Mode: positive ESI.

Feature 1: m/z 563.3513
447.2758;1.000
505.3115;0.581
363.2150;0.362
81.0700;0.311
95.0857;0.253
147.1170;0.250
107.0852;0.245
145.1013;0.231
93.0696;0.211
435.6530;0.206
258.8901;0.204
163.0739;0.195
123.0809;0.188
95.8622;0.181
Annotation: Tentative composition C31H51N2O5S+. This ion alone may not settle the call. Eluted at 5.0 min.

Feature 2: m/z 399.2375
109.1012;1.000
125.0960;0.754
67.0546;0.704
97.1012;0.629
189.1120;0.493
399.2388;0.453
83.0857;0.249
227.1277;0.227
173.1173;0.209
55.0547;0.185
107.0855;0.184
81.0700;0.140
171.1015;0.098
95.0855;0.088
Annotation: Likely formula C21H34O7 ([M+H]+, ion C21H35O7+). (p = 0.72). Eluted at 5.0 min.
Annotated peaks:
  399.2388: C21H35O7+ (precursor)
  227.1277: C12H19O4+
  189.1120: C9H17O4+
  173.1173: C9H17O3+
  171.1015: C9H15O3+
  125.0960: C8H13O+
  109.1012: C8H13+
  107.0855: C8H11+
  97.1012: C7H13+
  95.0855: C7H11+
  83.0857: C6H11+
  81.0700: C6H9+
  67.0546: C5H7+
  55.0547: C4H7+

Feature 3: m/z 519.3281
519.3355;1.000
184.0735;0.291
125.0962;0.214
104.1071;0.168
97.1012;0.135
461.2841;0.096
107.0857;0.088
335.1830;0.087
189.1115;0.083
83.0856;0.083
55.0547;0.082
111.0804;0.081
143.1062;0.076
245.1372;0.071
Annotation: Small ions: 143.1062 C8H15O2+, 125.0962 C8H13O+, 111.0804 C7H11O+, 107.0857 C8H11+, 104.1071 C5H14NO+, 97.1012 C7H13+, 83.0856 C6H11+, 55.0547 C4H7+. Eluted at 5.0 min.

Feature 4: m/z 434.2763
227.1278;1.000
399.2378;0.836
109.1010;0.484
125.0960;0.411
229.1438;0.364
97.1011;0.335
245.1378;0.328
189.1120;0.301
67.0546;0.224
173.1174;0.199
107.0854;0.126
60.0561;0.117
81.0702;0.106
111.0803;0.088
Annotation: Tentative composition C21H40NO8+. Eluted at 5.0 min.
Annotated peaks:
  399.2378: C21H35O7+ (H2O + NH3 lost)
  245.1378: C12H21O5+
  229.1438: C12H21O4+
  227.1278: C12H19O4+
  189.1120: C9H17O4+
  173.1174: C9H17O3+
  125.0960: C8H13O+
  111.0803: C7H11O+
  109.1010: C8H13+
  107.0854: C8H11+
  97.1011: C7H13+
  81.0702: C6H9+
  67.0546: C5H7+

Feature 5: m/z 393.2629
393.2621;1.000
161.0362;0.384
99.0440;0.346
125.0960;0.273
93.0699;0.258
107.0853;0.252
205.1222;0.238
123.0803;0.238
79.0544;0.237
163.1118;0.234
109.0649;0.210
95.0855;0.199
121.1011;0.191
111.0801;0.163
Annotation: The ion is C23H37O5+. This scan alone may not settle the call. (p = 0.96). Eluted at 5.0 min.
Annotated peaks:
  393.2621: C23H37O5+ (precursor)
  205.1222: C13H17O2+
  163.1118: C11H15O+
  125.0960: C8H13O+
  123.0803: C8H11O+
  121.1011: C9H13+
  111.0801: C7H11O+
  109.0649: C7H9O+
  107.0853: C8H11+
  99.0440: C5H7O2+
  95.0855: C7H11+
  93.0699: C7H9+
  79.0544: C6H7+

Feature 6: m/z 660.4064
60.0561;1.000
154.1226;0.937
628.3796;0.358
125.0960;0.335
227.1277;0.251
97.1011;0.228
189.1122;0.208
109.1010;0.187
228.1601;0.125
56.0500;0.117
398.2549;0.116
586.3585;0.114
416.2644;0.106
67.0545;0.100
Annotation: Formula candidates: C32H58N3O11+ (85% of fragment height). Losses from the precursor: CH4O to 628.3796. Small ions: 154.1226 C9H16NO+, 125.0960 C8H13O+, 109.1010 C8H13+, 97.1011 C7H13+, 67.0545 C5H7+. Eluted at 5.0 min.

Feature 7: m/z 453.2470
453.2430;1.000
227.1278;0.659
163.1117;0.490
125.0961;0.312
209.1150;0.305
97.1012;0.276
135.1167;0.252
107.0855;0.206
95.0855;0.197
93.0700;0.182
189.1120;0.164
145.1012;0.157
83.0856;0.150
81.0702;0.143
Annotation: Possibly a dimer of the ion at 227.1278. Formula candidates: C24H37O8+ (86% of fragment height). Small ions: 163.1117 C11H15O+, 145.1012 C11H13+, 135.1167 C10H15+, 125.0961 C8H13O+, 107.0855 C8H11+, 97.1012 C7H13+, 95.0855 C7H11+, 93.0700 C7H9+, 83.0856 C6H11+, 81.0702 C6H9+. Eluted at 5.0 min.

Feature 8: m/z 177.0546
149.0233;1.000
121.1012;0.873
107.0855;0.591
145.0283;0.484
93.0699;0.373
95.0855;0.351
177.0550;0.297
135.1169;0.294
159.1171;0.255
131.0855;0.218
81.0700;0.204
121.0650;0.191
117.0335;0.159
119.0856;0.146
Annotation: The ion is C10H9O3+. Eluted at 5.0 min.

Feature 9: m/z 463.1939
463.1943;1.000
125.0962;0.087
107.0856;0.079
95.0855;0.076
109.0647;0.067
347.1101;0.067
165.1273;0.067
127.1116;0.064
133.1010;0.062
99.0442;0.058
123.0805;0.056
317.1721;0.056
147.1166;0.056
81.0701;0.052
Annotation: Tentative composition C22H32NaO9+. This scan alone may not settle the call. (p = 0.77). Eluted at 5.1 min.
Annotated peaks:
  463.1943: C22H32NaO9+ (precursor)
  347.1101: C16H20NaO7+
  317.1721: C17H26NaO4+
  165.1273: C11H17O+
  147.1166: C11H15+
  133.1010: C10H13+
  127.1116: C8H15O+
  125.0962: C8H13O+
  123.0805: C8H11O+
  109.0647: C7H9O+
  107.0856: C8H11+
  99.0442: C5H7O2+
  95.0855: C7H11+
  81.0701: C6H9+

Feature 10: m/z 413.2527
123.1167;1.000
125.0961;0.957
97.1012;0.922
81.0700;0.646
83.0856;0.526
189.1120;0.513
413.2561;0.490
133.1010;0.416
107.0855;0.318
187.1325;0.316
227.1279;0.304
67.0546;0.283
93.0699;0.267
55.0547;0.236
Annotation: Tentative composition C22H37O7+. (p = 0.56). Eluted at 5.1 min.
Annotated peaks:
  413.2561: C22H37O7+ (precursor)
  227.1279: C12H19O4+
  189.1120: C9H17O4+
  187.1325: C10H19O3+
  133.1010: C10H13+
  125.0961: C8H13O+
  123.1167: C9H15+
  107.0855: C8H11+
  97.1012: C7H13+
  93.0699: C7H9+
  83.0856: C6H11+
  81.0700: C6H9+
  67.0546: C5H7+
  55.0547: C4H7+

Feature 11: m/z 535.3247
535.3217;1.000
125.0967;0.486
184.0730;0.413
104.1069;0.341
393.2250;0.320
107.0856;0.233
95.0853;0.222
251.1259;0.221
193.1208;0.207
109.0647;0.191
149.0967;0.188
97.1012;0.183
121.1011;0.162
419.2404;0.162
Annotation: Small ions: 121.1011 C9H13+, 109.0647 C7H9O+, 107.0856 C8H11+, 104.1069 C5H14NO+, 97.1012 C7H13+, 95.0853 C7H11+. Eluted at 5.1 min.

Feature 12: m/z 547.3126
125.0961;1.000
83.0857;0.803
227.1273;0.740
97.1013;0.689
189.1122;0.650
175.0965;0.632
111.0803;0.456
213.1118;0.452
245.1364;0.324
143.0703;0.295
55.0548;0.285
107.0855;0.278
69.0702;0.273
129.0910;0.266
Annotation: Tentative composition C27H47O11+. Eluted at 5.1 min.
Annotated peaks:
  227.1273: C12H19O4+
  213.1118: C11H17O4+
  189.1122: C9H17O4+
  175.0965: C8H15O4+
  143.0703: C7H11O3+
  129.0910: C7H13O2+
  125.0961: C8H13O+
  111.0803: C7H11O+
  107.0855: C8H11+
  97.1013: C7H13+
  83.0857: C6H11+
  69.0702: C5H9+
  55.0548: C4H7+

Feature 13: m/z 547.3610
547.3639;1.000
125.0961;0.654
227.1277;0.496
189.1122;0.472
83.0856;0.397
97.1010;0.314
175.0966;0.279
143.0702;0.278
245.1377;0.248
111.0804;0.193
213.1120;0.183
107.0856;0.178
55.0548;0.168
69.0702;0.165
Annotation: Formula candidates: C32H51O7+ (96% of fragment height). Small ions: 143.0702 C7H11O3+, 125.0961 C8H13O+, 111.0804 C7H11O+, 107.0856 C8H11+, 97.1010 C7H13+, 83.0856 C6H11+, 69.0702 C5H9+. Eluted at 5.1 min.

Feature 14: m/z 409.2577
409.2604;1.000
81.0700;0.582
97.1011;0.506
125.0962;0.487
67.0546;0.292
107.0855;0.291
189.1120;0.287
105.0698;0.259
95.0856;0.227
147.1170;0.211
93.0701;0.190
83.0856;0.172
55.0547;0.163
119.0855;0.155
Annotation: Formula candidates: C23H37O6+ (100% of fragment height). Under C23H37O6+: fragment formulas: 189.1120 C9H17O4+, 147.1170 C11H15+, 125.0962 C8H13O+, 119.0855 C9H11+, 107.0855 C8H11+, 105.0698 C8H9+, 97.1011 C7H13+, 95.0856 C7H11+, 93.0701 C7H9+, 83.0856 C6H11+, 81.0700 C6H9+, 67.0546 C5H7+, 55.0547 C4H7+. Eluted at 5.1 min.

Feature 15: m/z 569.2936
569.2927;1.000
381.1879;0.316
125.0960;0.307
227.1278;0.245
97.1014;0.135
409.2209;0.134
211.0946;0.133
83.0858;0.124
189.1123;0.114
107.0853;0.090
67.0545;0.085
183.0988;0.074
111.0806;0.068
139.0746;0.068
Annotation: Tentative composition C27H46NaO11+. Eluted at 5.1 min.
Annotated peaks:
  569.2927: C27H46NaO11+ (precursor)
  409.2209: C22H33O7+
  381.1879: C18H30NaO7+
  227.1278: C12H19O4+
  211.0946: C9H16NaO4+
  189.1123: C9H17O4+
  183.0988: C8H16NaO3+
  139.0746: C8H11O2+
  125.0960: C8H13O+
  111.0806: C7H11O+
  107.0853: C8H11+
  97.1014: C7H13+
  83.0858: C6H11+
  67.0545: C5H7+

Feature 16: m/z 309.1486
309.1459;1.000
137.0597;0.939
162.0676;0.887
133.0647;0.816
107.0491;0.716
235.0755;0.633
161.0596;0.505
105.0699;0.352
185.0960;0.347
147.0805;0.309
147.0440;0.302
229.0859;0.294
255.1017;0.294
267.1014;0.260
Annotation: Formula candidates: C20H21O3+ (93% of fragment height). Under C20H21O3+: fragment formulas: 267.1014 C17H15O3+, 255.1017 C16H15O3+, 235.0755 C16H11O2+, 229.0859 C14H13O3+, 185.0960 C13H13O+, 161.0596 C10H9O2+, 147.0805 C10H11O+, 147.0440 C9H7O2+, 137.0597 C8H9O2+, 133.0647 C9H9O+, 107.0491 C7H7O+, 105.0699 C8H9+. Losses from the precursor: C3H6 to 267.1014. Eluted at 5.1 min.

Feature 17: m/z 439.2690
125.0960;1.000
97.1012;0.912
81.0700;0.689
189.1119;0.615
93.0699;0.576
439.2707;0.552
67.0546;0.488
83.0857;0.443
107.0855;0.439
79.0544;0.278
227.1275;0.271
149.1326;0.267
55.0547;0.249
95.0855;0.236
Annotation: Tentative composition C24H39O7+. (p = 0.74). Eluted at 5.1 min.
Annotated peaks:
  439.2707: C24H39O7+ (precursor)
  227.1275: C12H19O4+
  189.1119: C9H17O4+
  149.1326: C11H17+
  125.0960: C8H13O+
  107.0855: C8H11+
  97.1012: C7H13+
  95.0855: C7H11+
  93.0699: C7H9+
  83.0857: C6H11+
  81.0700: C6H9+
  79.0544: C6H7+
  67.0546: C5H7+
  55.0547: C4H7+

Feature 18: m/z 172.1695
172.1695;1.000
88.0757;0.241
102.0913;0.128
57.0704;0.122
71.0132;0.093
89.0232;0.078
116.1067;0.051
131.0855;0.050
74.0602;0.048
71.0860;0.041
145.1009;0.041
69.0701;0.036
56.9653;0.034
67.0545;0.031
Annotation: Likely Decanamide, CCCCCCCCCC(N)=O (C10H21NO, [M+H]+). (p = 0.70). Eluted at 5.1 min.
Ranked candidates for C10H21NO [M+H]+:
  Decanamide, CCCCCCCCCC(N)=O: 0.70
  something else: 0.30
Annotated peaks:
  172.1695: C10H22NO+ (precursor)
  116.1067: C6H14NO+ (piece *CCCCCC(N)=O)
  102.0913: C5H12NO+ (piece *CCCCC(N)=O)
  88.0757: C4H10NO+ (piece *CCCC(N)=O)
  74.0602: C3H8NO+ (C7H14 lost)
  71.0860: C5H11+ (piece *CCCCC)
  69.0701: C5H9+
  67.0545: C5H7+
  57.0704: C4H9+ (piece *CCCC)

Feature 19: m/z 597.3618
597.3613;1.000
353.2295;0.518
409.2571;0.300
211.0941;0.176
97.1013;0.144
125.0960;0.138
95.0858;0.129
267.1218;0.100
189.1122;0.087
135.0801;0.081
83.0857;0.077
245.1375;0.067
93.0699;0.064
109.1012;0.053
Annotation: Likely formula C30H54O10 ([M+Na]+, ion C30H54NaO10+). (p = 0.86). Eluted at 5.2 min.
Annotated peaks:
  597.3613: C30H54NaO10+ (precursor)
  353.2295: C18H34NaO5+
  267.1218: C14H19O5+
  245.1375: C12H21O5+
  211.0941: C9H16NaO4+
  189.1122: C9H17O4+
  135.0801: C9H11O+
  125.0960: C8H13O+
  109.1012: C8H13+
  97.1013: C7H13+
  95.0858: C7H11+
  93.0699: C7H9+
  83.0857: C6H11+

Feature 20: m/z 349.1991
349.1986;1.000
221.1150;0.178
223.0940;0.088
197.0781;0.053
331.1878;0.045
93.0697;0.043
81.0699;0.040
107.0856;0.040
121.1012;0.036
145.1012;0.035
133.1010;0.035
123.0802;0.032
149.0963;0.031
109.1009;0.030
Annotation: Tentative composition C18H30NaO5+. This scan alone may not settle the call. (p = 0.74). Eluted at 5.2 min.
Annotated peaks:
  349.1986: C18H30NaO5+ (precursor)
  331.1878: C18H28NaO4+ (H2O lost)
  223.0940: C10H16NaO4+
  221.1150: C11H18NaO3+
  197.0781: C8H14NaO4+
  149.0963: C10H13O+
  145.1012: C11H13+
  133.1010: C10H13+
  123.0802: C8H11O+
  121.1012: C9H13+
  109.1009: C8H13+
  107.0856: C8H11+
  93.0697: C7H9+
  81.0699: C6H9+

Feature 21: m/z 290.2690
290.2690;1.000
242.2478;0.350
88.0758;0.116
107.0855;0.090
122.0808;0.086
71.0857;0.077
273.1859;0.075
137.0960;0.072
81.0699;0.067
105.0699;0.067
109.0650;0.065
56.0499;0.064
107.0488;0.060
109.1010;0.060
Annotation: Tentative composition C16H36NO3+. (p = 0.68). Eluted at 5.2 min.
Ranked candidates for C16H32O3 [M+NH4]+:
  16-hydroxypalmitic acid, O=C(O)CCCCCCCCCCCCCCCO: 0.12
  hydroxyhexadecanoate, CCCCCCCCCCCCCCC(O)C(=O)O: 0.04
  something else: 0.84
Annotated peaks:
  290.2690: C16H36NO3+ (precursor)
  242.2478: C15H32NO+ (CH4O2 lost)
  137.0960: C9H13O+
  122.0808: C4H12NO3+
  109.1010: C8H13+
  109.0650: C7H9O+
  107.0855: C8H11+
  105.0699: C8H9+
  88.0758: C4H10NO+
  81.0699: C6H9+
  71.0857: C5H11+
  56.0499: C3H6N+

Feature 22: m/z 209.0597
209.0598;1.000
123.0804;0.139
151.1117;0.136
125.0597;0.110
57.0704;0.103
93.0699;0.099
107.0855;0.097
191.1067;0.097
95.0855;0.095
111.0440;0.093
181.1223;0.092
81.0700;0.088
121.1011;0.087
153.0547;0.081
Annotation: Tentative composition C14H9O2+. This scan alone may not settle the call. Eluted at 5.2 min.

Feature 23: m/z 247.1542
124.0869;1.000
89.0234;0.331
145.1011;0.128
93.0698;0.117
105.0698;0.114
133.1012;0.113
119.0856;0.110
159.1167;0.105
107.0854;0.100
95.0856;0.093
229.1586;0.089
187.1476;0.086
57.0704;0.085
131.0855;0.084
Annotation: The ion is C12H23O5+. This scan alone may not settle the call. Eluted at 5.2 min.

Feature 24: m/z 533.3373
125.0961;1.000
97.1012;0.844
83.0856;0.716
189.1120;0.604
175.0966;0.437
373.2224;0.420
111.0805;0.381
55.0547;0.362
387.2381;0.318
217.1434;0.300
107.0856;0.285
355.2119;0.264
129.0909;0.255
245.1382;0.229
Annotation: Small ions: 129.0909 C7H13O2+, 125.0961 C8H13O+, 111.0805 C7H11O+, 107.0856 C8H11+, 97.1012 C7H13+, 83.0856 C6H11+, 55.0547 C4H7+. Eluted at 5.2 min.

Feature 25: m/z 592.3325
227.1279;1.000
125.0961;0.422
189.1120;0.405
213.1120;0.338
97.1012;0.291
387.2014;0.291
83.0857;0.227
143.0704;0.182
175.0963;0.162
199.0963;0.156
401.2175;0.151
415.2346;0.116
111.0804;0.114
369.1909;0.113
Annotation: Tentative composition C28H50NO12+. Eluted at 5.2 min.
Annotated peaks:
  401.2175: C20H33O8+
  387.2014: C19H31O8+
  369.1909: C19H29O7+
  227.1279: C12H19O4+
  213.1120: C11H17O4+
  199.0963: C10H15O4+
  189.1120: C9H17O4+
  175.0963: C8H15O4+
  143.0704: C7H11O3+
  125.0961: C8H13O+
  111.0804: C7H11O+
  97.1012: C7H13+
  83.0857: C6H11+

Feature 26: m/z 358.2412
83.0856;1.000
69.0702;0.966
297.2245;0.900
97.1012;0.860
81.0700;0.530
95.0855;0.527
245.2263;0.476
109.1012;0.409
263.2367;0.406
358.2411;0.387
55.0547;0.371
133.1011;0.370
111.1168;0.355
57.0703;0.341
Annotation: Formula candidates: C19H36NO3S+ (100% of fragment height). The first would be C19H35NO3S as [M+H]+. Under C19H36NO3S+: fragment formulas: 297.2245 C18H33OS+, 263.2367 C18H31O+, 245.2263 C18H29+, 133.1011 C10H13+, 111.1168 C8H15+, 109.1012 C8H13+, 97.1012 C7H13+, 95.0855 C7H11+, 83.0856 C6H11+, 81.0700 C6H9+, 69.0702 C5H9+, 57.0703 C4H9+, 55.0547 C4H7+. Eluted at 5.3 min.

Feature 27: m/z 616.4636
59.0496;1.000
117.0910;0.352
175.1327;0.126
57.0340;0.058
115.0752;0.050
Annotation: Likely PPG (10), CC(O)COC(C)COC(C)COC(C)COC(C)COC(C)COC(C)COC(C)COC(C)COC(C)CO (C30H62O11, [M+NH4]+). (p = 0.81). Eluted at 5.3 min.
Ranked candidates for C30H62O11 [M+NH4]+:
  PPG (10), CC(O)COC(C)COC(C)COC(C)COC(C)COC(C)COC(C)COC(C)COC(C)COC(C)CO: 0.81
  CC(O)COC(C)COC(C)COC(C)COC(C)COCC(C)OCC(C)OCC(C)OCC(C)OCC(C)O: 0.06
  something else: 0.13
Annotated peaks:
  175.1327: C9H19O3+
  117.0910: C6H13O2+
  115.0752: C6H11O2+
  59.0496: C3H7O+
  57.0340: C3H5O+

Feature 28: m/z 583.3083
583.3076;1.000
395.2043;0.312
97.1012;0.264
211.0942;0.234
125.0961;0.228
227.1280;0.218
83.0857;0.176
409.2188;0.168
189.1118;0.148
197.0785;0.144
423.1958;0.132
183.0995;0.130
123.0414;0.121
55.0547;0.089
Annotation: Tentative composition C28H48NaO11+. (p = 0.57). Eluted at 5.3 min.
Annotated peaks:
  583.3076: C28H48NaO11+ (precursor)
  409.2188: C20H34NaO7+
  395.2043: C19H32NaO7+
  227.1280: C12H19O4+
  211.0942: C9H16NaO4+
  197.0785: C8H14NaO4+
  189.1118: C9H17O4+
  183.0995: C8H16NaO3+
  125.0961: C8H13O+
  123.0414: C5H8NaO2+
  97.1012: C7H13+
  83.0857: C6H11+
  55.0547: C4H7+

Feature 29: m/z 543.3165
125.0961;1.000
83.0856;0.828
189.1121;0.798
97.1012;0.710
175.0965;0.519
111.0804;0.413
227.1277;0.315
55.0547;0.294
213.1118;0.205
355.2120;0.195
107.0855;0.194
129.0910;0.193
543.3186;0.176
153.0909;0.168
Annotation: Tentative composition C28H47O10+. This scan alone may not settle the call. (p = 0.86). Eluted at 5.3 min.
Annotated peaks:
  543.3186: C28H47O10+ (precursor)
  355.2120: C19H31O6+
  227.1277: C12H19O4+
  213.1118: C11H17O4+
  189.1121: C9H17O4+
  175.0965: C8H15O4+
  153.0909: C9H13O2+
  129.0910: C7H13O2+
  125.0961: C8H13O+
  111.0804: C7H11O+
  107.0855: C8H11+
  97.1012: C7H13+
  83.0856: C6H11+
  55.0547: C4H7+

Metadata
Source given for the study: environmental samples
Mass spectrometer: Q Exactive
Study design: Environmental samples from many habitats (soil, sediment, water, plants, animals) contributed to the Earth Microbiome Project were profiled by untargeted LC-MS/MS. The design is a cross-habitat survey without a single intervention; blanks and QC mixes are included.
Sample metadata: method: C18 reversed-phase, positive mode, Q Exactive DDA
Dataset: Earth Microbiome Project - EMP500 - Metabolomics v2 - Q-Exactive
